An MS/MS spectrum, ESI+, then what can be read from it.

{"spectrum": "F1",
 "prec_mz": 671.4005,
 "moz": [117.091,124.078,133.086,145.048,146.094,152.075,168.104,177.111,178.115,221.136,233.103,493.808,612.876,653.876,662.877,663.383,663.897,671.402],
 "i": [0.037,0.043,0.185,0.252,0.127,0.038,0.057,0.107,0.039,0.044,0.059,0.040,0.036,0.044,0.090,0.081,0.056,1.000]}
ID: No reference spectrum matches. Formula: undetermined. Low-mass fragments fit 117.091 C6H13O2+. Retention 309 s.

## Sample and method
Organism: Homo sapiens
Instrument: maXis
Study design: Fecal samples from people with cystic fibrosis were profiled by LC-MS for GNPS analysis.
Material: feces
Clinical group: cystic fibrosis
Title: CF Fecal study
